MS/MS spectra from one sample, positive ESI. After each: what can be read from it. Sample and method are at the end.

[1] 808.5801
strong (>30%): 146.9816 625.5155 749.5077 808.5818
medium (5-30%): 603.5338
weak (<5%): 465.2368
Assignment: Ion formula probably C44H84NNaO8P+. Likely class: Glycerophospholipids. Retention time: 20.6 min.
Peak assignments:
808.5818: C44H84NNaO8P+ precursor
749.5077: C41H75NaO8P+ (C3H9N lost)
146.9816: C2H5NaO4P+

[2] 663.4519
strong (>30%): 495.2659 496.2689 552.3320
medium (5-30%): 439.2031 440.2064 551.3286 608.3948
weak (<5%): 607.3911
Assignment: Likely Tris(2,4-di-tert-butylphenyl)phosphate, CC(C)(C)c1ccc(OP(=O)(Oc2ccc(C(C)(C)C)cc2C(C)(C)C)Oc2ccc(C(C)(C)C)cc2C(C)(C)C)c(C(C)(C)C)c1 (C42H63O4P, [M+H]+). Retention time: 20.9 min.

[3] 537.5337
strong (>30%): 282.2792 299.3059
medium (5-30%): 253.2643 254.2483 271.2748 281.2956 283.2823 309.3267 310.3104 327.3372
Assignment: Tentatively N-[2-(hexadecanoylamino)ethyl]hexadecanamide, CCCCCCCCCCCCCCCC(=O)NCCNC(=O)CCCCCCCCCCCCCCC or a related isomer (C34H68N2O2, [M+H]+). Likely class: Fatty Acyls. Retention time: 21.2 min.
Structure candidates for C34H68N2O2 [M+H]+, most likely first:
N-[2-(hexadecanoylamino)ethyl]hexadecanamide, CCCCCCCCCCCCCCCC(=O)NCCNC(=O)CCCCCCCCCCCCCCC (0.56)
CCCCCCCCCCCCCCCCCC(=O)NCCNC(=O)CCCCCCCCCCCCC (in silico) (0.04)
not listed (0.40)
Peak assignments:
327.3372: C20H43N2O+
310.3104: C20H40NO+
309.3267: C20H41N2+
299.3059: C18H39N2O+
282.2792: C18H36NO+
281.2956: C18H37N2+
271.2748: C16H35N2O+
254.2483: C16H32NO+
253.2643: C16H33N2+

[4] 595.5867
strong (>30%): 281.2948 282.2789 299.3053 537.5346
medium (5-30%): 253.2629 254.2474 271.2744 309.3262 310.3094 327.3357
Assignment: Formula candidates: C36H75N4O2+, score 0.34. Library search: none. Retention time: 21.2 min.

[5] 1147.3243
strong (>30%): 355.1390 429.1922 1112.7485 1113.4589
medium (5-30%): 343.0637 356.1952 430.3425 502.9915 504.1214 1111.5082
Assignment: Ion formula probably C54H60NaO26+. Much of the strong signal is not assigned to this ion. Retention time: 21.3 min.

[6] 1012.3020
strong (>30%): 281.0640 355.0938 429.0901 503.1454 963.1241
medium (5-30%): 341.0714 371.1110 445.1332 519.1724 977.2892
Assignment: Likely siloxane background ion. This scan alone may not settle the call. Retention time: 21.4 min.

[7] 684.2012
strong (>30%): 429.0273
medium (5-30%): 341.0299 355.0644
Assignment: Likely siloxane background ion. This scan alone may not settle the call. Retention time: 21.5 min.

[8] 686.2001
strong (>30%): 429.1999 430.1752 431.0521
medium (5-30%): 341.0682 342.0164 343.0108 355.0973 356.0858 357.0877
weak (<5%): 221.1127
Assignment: Likely siloxane background ion. This scan alone may not settle the call. Retention time: 21.5 min.

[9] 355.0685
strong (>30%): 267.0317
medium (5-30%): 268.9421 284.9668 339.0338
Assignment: Likely siloxane background ion. This scan alone may not settle the call. Retention time: 21.6 min.

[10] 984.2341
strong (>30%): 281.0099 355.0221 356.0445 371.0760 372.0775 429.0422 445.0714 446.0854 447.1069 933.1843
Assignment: Likely siloxane background ion. This scan alone may not settle the call. Retention time: 21.7 min.

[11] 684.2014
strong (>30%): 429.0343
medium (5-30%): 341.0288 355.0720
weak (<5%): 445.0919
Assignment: Likely siloxane background ion. This scan alone may not settle the call. Retention time: 21.8 min.

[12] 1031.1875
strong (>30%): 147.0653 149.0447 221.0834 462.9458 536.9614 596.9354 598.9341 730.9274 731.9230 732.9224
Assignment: No confident formula. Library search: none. Retention time: 22.5 min.

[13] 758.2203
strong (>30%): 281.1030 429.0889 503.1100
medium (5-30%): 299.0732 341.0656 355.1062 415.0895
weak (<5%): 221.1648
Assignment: Likely siloxane background ion. This scan alone may not settle the call. Retention time: 22.6 min.

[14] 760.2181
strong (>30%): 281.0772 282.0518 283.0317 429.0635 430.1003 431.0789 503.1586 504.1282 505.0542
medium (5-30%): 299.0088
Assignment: Likely siloxane background ion. This scan alone may not settle the call. Retention time: 22.6 min.

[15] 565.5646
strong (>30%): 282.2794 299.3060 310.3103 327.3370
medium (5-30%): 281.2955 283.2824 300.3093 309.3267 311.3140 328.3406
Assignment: Likely N-[2-(hexadecanoylamino)ethyl]octadecanamide, CCCCCCCCCCCCCCCCCC(=O)NCCNC(=O)CCCCCCCCCCCCCCC or a close isomer (C36H72N2O2, [M+H]+). Likely class: Fatty Acyls. Retention time: 22.6 min.
Structure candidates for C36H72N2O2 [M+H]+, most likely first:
N-[2-(hexadecanoylamino)ethyl]octadecanamide, CCCCCCCCCCCCCCCCCC(=O)NCCNC(=O)CCCCCCCCCCCCCCC (0.73)
not listed (0.27)
Peak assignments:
327.3370: C20H43N2O+
310.3103: C20H40NO+
309.3267: C20H41N2+
299.3060: C18H39N2O+
282.2794: C18H36NO+
281.2955: C18H37N2+

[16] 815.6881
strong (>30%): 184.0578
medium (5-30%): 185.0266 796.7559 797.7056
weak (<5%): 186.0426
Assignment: Ion formula probably C47H94N2O6P+. What was isolated is the M+2 isotope of that ion. Retention time: 23.0 min.

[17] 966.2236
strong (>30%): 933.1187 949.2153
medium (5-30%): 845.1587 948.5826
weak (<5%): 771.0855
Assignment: Likely siloxane background ion. This scan alone may not settle the call. Retention time: 23.2 min.

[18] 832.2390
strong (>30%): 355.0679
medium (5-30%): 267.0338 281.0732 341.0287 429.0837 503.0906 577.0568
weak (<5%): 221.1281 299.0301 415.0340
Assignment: Likely siloxane background ion. This scan alone may not settle the call. Retention time: 23.4 min.

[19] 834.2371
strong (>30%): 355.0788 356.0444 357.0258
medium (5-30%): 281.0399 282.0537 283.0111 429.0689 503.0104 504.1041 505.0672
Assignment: Likely siloxane background ion. This scan alone may not settle the call. Retention time: 23.4 min.

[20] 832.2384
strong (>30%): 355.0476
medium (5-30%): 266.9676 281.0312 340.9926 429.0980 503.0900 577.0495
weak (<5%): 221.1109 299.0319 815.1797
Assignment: Likely siloxane background ion. This scan alone may not settle the call. Retention time: 23.5 min.

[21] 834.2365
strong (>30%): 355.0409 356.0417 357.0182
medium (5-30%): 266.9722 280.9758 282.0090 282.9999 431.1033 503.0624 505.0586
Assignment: Likely siloxane background ion. This scan alone may not settle the call. Retention time: 23.5 min.

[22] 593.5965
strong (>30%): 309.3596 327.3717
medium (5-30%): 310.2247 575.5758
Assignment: Ion formula probably C38H77N2O2+. This scan alone may not settle the call. Much of the strong signal is not assigned to this ion. Retention time: 23.8 min.

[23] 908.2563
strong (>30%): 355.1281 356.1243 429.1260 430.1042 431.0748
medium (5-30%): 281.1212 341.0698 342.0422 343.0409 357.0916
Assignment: Likely siloxane background ion. This scan alone may not settle the call. Retention time: 23.9 min.

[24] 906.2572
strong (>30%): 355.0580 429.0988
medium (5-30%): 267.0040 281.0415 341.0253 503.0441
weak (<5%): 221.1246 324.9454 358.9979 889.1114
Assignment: Likely siloxane background ion. This scan alone may not settle the call. Retention time: 24.1 min.

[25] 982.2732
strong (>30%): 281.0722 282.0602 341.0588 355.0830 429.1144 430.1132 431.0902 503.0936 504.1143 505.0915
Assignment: Likely siloxane background ion. This scan alone may not settle the call. Retention time: 24.5 min.

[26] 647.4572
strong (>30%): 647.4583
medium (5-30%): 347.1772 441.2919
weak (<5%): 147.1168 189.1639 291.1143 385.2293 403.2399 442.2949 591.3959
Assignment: Losses from the precursor: C4H8 to 591.3959. Fragments with one fitting formula: 147.1168 C11H15+. No confident formula. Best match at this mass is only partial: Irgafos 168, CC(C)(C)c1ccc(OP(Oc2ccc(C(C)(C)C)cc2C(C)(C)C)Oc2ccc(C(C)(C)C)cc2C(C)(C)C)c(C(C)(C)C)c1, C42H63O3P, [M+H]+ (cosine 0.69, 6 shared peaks). Retention time: 24.5 min.

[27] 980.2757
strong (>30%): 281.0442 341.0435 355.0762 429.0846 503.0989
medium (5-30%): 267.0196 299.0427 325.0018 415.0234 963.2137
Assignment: Likely siloxane background ion. This scan alone may not settle the call. Retention time: 24.6 min.

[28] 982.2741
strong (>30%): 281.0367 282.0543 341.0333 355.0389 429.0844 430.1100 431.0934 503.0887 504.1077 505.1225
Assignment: Likely siloxane background ion. This scan alone may not settle the call. Retention time: 24.6 min.

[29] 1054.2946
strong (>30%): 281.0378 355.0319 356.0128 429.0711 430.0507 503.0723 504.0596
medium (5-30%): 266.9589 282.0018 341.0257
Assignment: Likely siloxane background ion. This scan alone may not settle the call. Retention time: 24.9 min.

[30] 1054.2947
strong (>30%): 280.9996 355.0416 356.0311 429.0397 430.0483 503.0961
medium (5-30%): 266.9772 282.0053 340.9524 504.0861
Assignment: Likely siloxane background ion. This scan alone may not settle the call. Retention time: 25.0 min.

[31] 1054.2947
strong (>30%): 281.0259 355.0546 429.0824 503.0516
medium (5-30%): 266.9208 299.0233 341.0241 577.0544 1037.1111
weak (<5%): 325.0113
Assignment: Likely siloxane background ion. This scan alone may not settle the call. Retention time: 25.0 min.

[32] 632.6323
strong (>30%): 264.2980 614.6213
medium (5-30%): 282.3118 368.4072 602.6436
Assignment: Likely inorganic or metal-containing ion. Retention time: 25.1 min.

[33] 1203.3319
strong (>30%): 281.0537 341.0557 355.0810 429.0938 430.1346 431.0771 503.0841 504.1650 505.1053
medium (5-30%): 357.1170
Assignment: Likely siloxane background ion. This scan alone may not settle the call. Retention time: 25.7 min.

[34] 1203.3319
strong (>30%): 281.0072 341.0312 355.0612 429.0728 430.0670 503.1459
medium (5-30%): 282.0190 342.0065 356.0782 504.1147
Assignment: Likely siloxane background ion. This scan alone may not settle the call. Retention time: 25.7 min.

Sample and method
Source: Homo sapiens
Material: plasma
Extract: modified Folch chloroform/methanol
Method: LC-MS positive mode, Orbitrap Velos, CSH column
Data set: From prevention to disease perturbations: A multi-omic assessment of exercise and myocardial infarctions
